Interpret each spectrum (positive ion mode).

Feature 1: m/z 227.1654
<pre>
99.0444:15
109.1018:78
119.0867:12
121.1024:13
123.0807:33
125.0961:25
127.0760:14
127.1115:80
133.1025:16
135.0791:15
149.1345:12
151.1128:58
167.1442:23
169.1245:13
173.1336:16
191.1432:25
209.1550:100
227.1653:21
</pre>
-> C13H23O3+; most likely C13H22O3 as [M+H]+. No structure assigned. A better scan would help confirm this. RT 178 s.
Annotated peaks: 99.0444 C5H7O2+ loss of C8H16O; 109.1018 C8H13+ loss of C5H10O3; 119.0867 C9H11+ loss of C4H12O3; 123.0807 C8H11O+ loss of C5H12O2; 125.0961 C8H13O+ loss of C5H10O2; 127.0760 C7H11O2+ loss of C6H12O; 127.1115 C8H15O+ loss of C5H8O2; 151.1128 C10H15O+ loss of C3H8O2; 167.1442 C11H19O+ loss of C2H4O2; 173.1336 C13H17+ loss of 3 H2O; 191.1432 C13H19O+ loss of 2 H2O; 227.1653 precursor

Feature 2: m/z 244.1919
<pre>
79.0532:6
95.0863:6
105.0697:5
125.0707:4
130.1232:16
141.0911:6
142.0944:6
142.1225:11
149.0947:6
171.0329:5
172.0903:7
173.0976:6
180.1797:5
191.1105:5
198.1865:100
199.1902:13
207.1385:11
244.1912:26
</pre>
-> C13H26NO3+; most likely C13H25NO3 as [M+H]+. No structure assigned. Class: Carboxylic acids and derivatives. RT 179 s.
Annotated peaks: 95.0863 C7H11+ loss of C6H15NO3; 105.0697 C8H9+ loss of C5H17NO3; 130.1232 C7H16NO+ loss of C6H10O2; 141.0911 C8H13O2+ loss of C5H13NO; 142.1225 C8H16NO+ loss of C5H10O2; 198.1865 C12H24NO+ loss of CH2O2; 244.1912 precursor

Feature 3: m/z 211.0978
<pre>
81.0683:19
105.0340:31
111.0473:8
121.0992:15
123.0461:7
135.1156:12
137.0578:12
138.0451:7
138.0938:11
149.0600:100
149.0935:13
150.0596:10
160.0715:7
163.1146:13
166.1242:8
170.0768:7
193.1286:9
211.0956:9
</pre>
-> C11H15O4+; most likely C11H14O4 as [M+H]+. No structure assigned. A better scan would help confirm this. RT 184 s.
Structure candidates for C11H14O4 [M+H]+, most likely first: 2-(2-Hydroxyethoxy)ethyl benzoate, O=C(OCCOCCO)c1ccccc1 0.26; none of these 0.74
Annotated peaks: 105.0340 C7H5O+ loss of C4H10O3; 149.0600 C9H9O2+ loss of C2H6O2; 211.0956 precursor

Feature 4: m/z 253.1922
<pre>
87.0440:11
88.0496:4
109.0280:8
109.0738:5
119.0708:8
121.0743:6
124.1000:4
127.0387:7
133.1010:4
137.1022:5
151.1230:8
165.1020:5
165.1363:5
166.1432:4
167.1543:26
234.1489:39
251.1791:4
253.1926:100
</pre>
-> Best ion formula, uncertain: C14H25N2O2+. A better scan would help confirm this. RT 174 s.

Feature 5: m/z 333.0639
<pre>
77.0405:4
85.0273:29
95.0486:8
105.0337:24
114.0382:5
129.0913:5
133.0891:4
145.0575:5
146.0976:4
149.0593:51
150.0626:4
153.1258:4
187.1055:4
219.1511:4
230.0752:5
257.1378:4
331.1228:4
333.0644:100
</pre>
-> [M+Na]+ of C12H14N4O4S; best candidate, uncertain: Sulfadimethoxine, COc1cc(NS(=O)(=O)c2ccc(N)cc2)nc(OC)n1. Class: Benzene and substituted derivatives. Another ion of the same compound would help confirm this. RT 190 s.
Annotated peaks: 95.0486 C6H7O+; 105.0337 C7H5O+; 114.0382 C5H8NS+; 146.0976 C10H12N+ loss of C2H2N3NaO4S; 149.0593 C9H9O2+ loss of C3H5N4NaO2S; 333.0644 precursor

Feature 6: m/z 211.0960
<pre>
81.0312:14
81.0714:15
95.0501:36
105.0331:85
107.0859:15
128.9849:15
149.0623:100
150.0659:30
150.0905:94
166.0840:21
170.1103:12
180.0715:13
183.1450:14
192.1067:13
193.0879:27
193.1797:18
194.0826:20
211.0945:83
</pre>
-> Small ions: 107.0859 C8H11+. RT 180 s.

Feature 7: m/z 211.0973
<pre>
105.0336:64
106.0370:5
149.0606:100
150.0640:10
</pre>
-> Likely 2-(2-Hydroxyethoxy)ethyl benzoate, O=C(OCCOCCO)c1ccccc1 (C11H14O4, [M+H]+). RT 186 s.
Structure candidates for C11H14O4 [M+H]+, most likely first: 2-(2-Hydroxyethoxy)ethyl benzoate, O=C(OCCOCCO)c1ccccc1 0.76; none of these 0.24
Annotated peaks: 105.0336 C7H5O+ benzoyl; 149.0606 C9H9O2+ (piece *CCOC(=O)c1ccccc1)

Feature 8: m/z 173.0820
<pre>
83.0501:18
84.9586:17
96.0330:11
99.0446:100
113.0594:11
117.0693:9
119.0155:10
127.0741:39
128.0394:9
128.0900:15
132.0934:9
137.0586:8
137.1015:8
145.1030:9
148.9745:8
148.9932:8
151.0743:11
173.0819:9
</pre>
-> C8H13O4+; most likely C8H12O4 as [M+H]+. No structure assigned. A better scan would help confirm this. RT 176 s.
Annotated peaks: 83.0501 C5H7O+ loss of C3H6O3; 99.0446 C5H7O2+ loss of C3H6O2; 113.0594 C6H9O2+ loss of C2H4O2; 173.0819 precursor

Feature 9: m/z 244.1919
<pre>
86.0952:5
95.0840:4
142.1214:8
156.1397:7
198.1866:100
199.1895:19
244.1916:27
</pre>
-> The ion is C13H26NO3+. A better scan would help confirm this. RT 179 s.

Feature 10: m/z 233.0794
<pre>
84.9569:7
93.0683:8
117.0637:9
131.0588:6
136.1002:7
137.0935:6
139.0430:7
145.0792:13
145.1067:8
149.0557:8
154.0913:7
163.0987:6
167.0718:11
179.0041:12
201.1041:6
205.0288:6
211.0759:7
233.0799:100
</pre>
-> Best ion formula, uncertain: C11H14NaO4+. A better scan would help confirm this. RT 182 s.

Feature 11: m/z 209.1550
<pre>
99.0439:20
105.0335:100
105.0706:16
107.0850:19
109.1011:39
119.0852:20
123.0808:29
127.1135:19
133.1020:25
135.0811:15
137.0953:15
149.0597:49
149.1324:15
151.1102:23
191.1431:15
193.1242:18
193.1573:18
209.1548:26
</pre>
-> Best ion formula, uncertain: C13H21O2+. A better scan would help confirm this. RT 177 s.
Structure candidates for C13H20O2 [M+H]+, most likely first: CC(=O)C=CC12OC1(C)CCCC2(C)C 0.34; Nectriatone C, CC(=O)C=CC1(C)C(C)CCC(=O)C1C 0.03; none of these 0.63
Annotated peaks: 99.0439 C5H7O2+ loss of C8H14; 105.0335 C7H5O+ loss of C6H16O; 105.0706 C8H9+ loss of C5H12O2; 107.0850 C8H11+ loss of C5H10O2; 109.1011 C8H13+ loss of C5H8O2; 119.0852 C9H11+ loss of C4H10O2; 123.0808 C8H11O+ loss of C5H10O; 133.1020 C10H13+ loss of C3H8O2; 135.0811 C9H11O+ loss of C4H10O; 137.0953 C9H13O+ loss of C4H8O; 149.1324 C11H17+ loss of C2H4O2; 191.1431 C13H19O+ loss of H2O; 209.1548 precursor

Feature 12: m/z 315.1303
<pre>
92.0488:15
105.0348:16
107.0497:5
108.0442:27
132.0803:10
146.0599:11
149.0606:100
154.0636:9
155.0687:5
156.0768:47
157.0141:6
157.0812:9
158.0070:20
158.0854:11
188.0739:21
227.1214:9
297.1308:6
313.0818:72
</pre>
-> Small ions: 156.0768 C6H10N3O2+, 108.0442 C6H6NO+, 107.0497 C7H7O+. RT 190 s.

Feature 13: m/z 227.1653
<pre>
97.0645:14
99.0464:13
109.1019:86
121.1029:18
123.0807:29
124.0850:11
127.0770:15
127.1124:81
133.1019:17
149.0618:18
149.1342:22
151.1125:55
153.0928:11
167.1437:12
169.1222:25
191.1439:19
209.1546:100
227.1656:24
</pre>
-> C13H23O3+; most likely C13H22O3 as [M+H]+. No structure assigned. RT 179 s.
Structure candidates for C13H22O3 [M+H]+, most likely first: 6,6-dimethyl-2,5,10-undecanetrione, CC(=O)CCCC(C)(C)C(=O)CCC(C)=O 0.19; none of these 0.81
Annotated peaks: 97.0645 C6H9O+ loss of C7H14O2; 109.1019 C8H13+ loss of C5H10O3; 123.0807 C8H11O+ loss of C5H12O2; 127.1124 C8H15O+ loss of C5H8O2; 133.1019 C10H13+ loss of C3H10O3; 151.1125 C10H15O+ loss of C3H8O2; 167.1437 C11H19O+ loss of C2H4O2; 169.1222 C10H17O2+ loss of C3H6O; 191.1439 C13H19O+ loss of 2 H2O; 209.1546 C13H21O2+ loss of H2O; 227.1656 precursor

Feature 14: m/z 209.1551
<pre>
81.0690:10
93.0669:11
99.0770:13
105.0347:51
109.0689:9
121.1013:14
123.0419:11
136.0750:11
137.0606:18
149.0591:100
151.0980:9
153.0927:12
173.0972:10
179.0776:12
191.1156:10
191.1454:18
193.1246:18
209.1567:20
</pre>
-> The ion is C13H21O2+. A better scan would help confirm this. RT 179 s.

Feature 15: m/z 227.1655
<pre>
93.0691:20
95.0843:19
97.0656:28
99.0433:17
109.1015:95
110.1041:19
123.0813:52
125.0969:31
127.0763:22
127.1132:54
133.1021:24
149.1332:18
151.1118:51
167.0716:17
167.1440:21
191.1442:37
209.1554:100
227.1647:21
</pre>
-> C13H23O3+; most likely C13H22O3 as [M+H]+. No structure assigned. RT 177 s.
Annotated peaks: 93.0691 C7H9+ loss of C6H14O3; 97.0656 C6H9O+ loss of C7H14O2; 99.0433 C5H7O2+ loss of C8H16O; 109.1015 C8H13+ loss of C5H10O3; 123.0813 C8H11O+ loss of C5H12O2; 125.0969 C8H13O+ loss of C5H10O2; 127.0763 C7H11O2+ loss of C6H12O; 133.1021 C10H13+ loss of C3H10O3; 149.1332 C11H17+ loss of C2H6O3; 151.1118 C10H15O+ loss of C3H8O2; 167.1440 C11H19O+ loss of C2H4O2; 191.1442 C13H19O+ loss of 2 H2O; 227.1647 precursor

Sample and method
Source: Homo sapiens
Acquired on: maXis
Preparation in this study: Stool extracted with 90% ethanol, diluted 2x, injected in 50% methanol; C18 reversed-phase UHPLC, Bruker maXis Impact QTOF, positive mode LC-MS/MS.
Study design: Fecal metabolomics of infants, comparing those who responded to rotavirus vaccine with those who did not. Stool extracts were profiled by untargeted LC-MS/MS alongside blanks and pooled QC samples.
Treatment: antibiotic use: <1 week
Extract: 90% ethanol
Cesarean delivery: No
Clinical group: rotavirus vaccine non-responder
Material: stool
Dataset: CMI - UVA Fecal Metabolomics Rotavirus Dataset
